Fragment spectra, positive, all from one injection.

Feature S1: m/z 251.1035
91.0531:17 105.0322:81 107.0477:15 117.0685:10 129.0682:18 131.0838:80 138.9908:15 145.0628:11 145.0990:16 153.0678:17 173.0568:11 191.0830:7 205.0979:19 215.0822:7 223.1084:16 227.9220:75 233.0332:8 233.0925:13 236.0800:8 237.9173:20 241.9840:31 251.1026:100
Mass differences fit H2O to 233.0925, CO to 223.1084, CH2O2 to 205.0979, C6H6 to 173.0568. No confident formula. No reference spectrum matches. It comes off at 7.6 min.

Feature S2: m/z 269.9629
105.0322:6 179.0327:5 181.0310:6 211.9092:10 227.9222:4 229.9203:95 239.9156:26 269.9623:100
Reads as inorganic or metal-containing ion. It comes off at 7.8 min.

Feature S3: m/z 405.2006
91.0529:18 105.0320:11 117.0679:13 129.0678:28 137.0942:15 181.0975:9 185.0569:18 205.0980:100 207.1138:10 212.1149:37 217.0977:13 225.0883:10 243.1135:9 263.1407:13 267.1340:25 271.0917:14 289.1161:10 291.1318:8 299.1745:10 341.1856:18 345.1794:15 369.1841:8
Mass differences fit C2H4O2 to 345.1794, CH2O2 + H2O to 341.1856. No confident formula. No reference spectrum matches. It comes off at 8.0 min.

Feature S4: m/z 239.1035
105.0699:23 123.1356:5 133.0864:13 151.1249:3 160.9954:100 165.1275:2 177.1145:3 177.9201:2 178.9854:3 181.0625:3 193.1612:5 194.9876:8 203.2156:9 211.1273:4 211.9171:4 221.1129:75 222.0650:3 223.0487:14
Fragments with one fitting formula: 133.0864 C6H13O3+, 105.0699 C8H9+. No confident formula. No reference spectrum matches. It comes off at 8.2 min.

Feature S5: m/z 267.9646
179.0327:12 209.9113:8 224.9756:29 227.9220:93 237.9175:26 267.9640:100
Reads as inorganic or metal-containing ion. It comes off at 8.5 min.

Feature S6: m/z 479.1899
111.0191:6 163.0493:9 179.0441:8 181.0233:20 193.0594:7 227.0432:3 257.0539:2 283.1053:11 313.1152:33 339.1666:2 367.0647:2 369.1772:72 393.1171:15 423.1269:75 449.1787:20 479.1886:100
Mass differences fit CH2O to 449.1787, C4H8 to 423.1269. Fragments with one fitting formula: 111.0191 C4H3N2O2+. No confident formula. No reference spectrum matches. It comes off at 8.7 min.

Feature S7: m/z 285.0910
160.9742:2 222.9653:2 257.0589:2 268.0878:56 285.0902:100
Candidate ion formulas, none certain: C20H13O2+, score 0.85; C12H17N2O4S+, score 0.15. If right, neutral C20H12O2, [M+H]+. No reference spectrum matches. It comes off at 8.8 min.

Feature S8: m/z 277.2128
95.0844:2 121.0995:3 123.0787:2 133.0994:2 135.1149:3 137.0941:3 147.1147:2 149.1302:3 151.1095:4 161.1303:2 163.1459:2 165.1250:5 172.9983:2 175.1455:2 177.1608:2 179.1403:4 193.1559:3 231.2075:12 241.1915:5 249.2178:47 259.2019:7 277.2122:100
Mass differences fit H2O to 259.2019, CO to 249.2178, 2 H2O to 241.1915, CH2O2 to 231.2075. Candidate ion formulas, none certain: C13H29N2O4+, score 0.49. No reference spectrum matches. It comes off at 8.9 min.

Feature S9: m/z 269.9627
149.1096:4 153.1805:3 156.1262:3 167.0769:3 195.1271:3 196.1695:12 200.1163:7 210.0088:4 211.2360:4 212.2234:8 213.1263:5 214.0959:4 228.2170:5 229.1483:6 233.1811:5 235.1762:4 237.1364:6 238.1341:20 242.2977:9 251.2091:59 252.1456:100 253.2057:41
Reads as inorganic or metal-containing ion. A better scan would help confirm this. It comes off at 8.9 min.

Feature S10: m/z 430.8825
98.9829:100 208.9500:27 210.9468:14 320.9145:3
Reads as inorganic or metal-containing ion. It comes off at 9.1 min.

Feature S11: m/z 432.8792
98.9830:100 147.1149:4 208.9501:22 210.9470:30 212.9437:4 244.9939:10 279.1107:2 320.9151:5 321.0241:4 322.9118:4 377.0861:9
Reads as inorganic or metal-containing ion. It comes off at 9.1 min.

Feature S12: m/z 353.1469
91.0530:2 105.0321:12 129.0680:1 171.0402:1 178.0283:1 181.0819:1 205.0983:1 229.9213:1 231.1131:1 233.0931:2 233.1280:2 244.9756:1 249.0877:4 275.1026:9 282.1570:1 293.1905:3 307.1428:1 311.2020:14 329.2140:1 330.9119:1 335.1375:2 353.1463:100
Mass differences fit H2O to 335.1375. Fragments with one fitting formula: 171.0402 C6H7N2O4+. No confident formula. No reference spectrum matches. It comes off at 9.9 min.

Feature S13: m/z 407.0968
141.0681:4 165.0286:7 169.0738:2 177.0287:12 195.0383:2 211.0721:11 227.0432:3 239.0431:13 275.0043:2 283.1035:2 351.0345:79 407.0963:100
Mass differences fit C4H8 to 351.0345. Candidate ion formulas, none certain: C13H20N4O9P+, score 0.20. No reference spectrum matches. It comes off at 10.3 min.

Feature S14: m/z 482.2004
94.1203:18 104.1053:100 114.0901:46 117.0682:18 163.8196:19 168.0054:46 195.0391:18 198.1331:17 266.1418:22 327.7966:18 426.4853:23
No confident formula. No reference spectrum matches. It comes off at 10.6 min.

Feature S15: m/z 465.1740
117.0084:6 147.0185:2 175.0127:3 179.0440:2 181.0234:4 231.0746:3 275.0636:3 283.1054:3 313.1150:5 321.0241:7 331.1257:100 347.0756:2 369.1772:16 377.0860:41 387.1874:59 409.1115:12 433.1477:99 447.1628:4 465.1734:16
Mass differences fit CH4O to 433.1477, C4H8 to 409.1115. Candidate ion formulas, none certain: C17H30N4O9P+, score 0.14. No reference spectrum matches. It comes off at 10.7 min.

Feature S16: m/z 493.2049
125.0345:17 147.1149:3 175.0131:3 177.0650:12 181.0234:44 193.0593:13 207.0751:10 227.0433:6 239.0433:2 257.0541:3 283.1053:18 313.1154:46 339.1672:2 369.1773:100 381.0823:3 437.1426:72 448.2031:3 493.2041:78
Mass differences fit C4H8 to 437.1426. Fragments with one fitting formula: 125.0345 C5H5N2O2+. No confident formula. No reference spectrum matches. It comes off at 10.8 min.

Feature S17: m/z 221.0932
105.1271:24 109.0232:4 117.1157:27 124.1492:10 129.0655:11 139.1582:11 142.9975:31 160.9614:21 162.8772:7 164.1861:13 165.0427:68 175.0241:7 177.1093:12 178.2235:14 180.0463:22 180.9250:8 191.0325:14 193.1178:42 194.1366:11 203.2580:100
Fragments with one fitting formula: 129.0655 C5H9N2O2+. No confident formula. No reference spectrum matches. It comes off at 11.0 min.

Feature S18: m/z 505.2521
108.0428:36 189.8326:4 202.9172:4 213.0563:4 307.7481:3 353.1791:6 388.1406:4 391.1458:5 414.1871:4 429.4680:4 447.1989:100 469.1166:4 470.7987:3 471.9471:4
Candidate ion formulas, none certain: C24H38N2NaO8+, score 0.12. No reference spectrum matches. It comes off at 11.2 min.

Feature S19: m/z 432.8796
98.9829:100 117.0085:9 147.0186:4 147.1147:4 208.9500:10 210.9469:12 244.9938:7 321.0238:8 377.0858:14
Reads as inorganic or metal-containing ion. It comes off at 11.5 min.

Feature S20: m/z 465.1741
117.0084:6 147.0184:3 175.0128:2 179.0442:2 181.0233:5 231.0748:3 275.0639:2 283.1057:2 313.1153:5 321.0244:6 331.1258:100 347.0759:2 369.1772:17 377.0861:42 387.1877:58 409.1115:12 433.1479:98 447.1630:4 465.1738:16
Mass differences fit CH4O to 433.1479, C4H8 to 409.1115. Candidate ion formulas, none certain: C17H30N4O9P+, score 0.14. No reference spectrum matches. It comes off at 11.8 min.

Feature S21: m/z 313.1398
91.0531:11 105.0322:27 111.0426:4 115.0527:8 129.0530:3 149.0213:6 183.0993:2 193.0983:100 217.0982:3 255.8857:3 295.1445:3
Ion formula probably C14H21N2O6+. This spectrum alone may not be enough to confirm it. It comes off at 12.0 min.

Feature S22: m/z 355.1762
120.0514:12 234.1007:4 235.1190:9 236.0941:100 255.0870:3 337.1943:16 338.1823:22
Ion formula probably C19H23N4O3+. It comes off at 12.8 min.
Fragment ions: 236.0941 C15H12N2O+• | 235.1190 C11H15N4O2+

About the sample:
Organism or sample type: Homo sapiens
Mass spectrometer: LTQ Orbitrap Velos
Preparation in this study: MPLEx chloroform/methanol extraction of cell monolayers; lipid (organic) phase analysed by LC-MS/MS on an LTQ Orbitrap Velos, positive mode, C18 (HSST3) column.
Sample metadata: strain: Calu-3; method: lipidomics LC-MS/MS, positive mode, C18 column, LTQ Orbitrap Velos; treatment: mock infection; material: cultured lung cells, lipid extract; time: 0 h; extract: MPLEx chloroform/methanol, organic phase (lipids)
Data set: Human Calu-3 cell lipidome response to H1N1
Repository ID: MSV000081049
